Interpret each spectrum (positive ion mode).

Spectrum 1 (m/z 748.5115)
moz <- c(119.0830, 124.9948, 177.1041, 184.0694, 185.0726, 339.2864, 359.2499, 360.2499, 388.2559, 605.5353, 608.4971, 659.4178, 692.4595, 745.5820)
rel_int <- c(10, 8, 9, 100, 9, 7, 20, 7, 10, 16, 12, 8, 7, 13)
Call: Tentative composition C39H75NO10P+. Retention time: 13.2 min.

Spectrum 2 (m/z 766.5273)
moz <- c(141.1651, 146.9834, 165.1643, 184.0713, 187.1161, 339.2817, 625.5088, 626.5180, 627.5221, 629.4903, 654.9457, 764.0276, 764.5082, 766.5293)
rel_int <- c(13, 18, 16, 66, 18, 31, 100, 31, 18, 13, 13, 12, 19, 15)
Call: Precursor loses C2H8NO4P to 625.5088. Low-mass fragments fit 165.1643 C12H21+. Retention time: 13.3 min.

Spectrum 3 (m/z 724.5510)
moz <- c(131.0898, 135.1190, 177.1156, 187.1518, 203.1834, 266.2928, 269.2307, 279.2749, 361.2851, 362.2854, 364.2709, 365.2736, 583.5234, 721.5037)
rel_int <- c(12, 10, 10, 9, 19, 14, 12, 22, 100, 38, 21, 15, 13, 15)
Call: Unassigned. Retention time: 13.4 min.

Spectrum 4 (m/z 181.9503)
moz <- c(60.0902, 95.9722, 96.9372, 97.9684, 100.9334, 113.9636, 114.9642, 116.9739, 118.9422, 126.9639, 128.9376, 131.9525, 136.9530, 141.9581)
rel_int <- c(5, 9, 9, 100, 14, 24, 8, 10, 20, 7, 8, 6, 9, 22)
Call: Reads as inorganic or metal-containing ion. Retention time: 16.5 min.

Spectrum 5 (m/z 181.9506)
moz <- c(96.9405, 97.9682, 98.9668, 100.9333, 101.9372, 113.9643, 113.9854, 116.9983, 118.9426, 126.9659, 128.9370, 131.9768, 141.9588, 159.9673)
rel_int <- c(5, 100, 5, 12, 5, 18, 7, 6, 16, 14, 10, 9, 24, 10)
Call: Reads as inorganic or metal-containing ion. Retention time: 16.5 min.

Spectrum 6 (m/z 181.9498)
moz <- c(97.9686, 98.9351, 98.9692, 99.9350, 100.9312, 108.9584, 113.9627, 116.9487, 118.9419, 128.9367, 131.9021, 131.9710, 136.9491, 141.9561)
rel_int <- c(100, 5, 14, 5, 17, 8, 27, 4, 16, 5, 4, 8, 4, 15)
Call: Reads as inorganic or metal-containing ion. Retention time: 16.7 min.

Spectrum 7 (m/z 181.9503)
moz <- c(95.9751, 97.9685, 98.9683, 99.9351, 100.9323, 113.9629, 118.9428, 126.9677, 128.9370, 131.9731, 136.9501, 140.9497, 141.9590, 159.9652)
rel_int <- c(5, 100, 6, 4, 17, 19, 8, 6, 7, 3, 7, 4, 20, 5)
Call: Reads as inorganic or metal-containing ion. Retention time: 16.8 min.

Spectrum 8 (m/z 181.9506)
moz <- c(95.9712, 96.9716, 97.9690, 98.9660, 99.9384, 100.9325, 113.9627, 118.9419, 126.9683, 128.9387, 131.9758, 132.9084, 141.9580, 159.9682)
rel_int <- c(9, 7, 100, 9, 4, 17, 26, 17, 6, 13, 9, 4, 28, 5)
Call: Reads as inorganic or metal-containing ion. Retention time: 17.0 min.

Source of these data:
Source: Homo sapiens
Mass spectrometer: maXis
Method: aqueous extract, maXis
Material: gastrointestinal mucosal biopsy or stool
Project: Human dataset
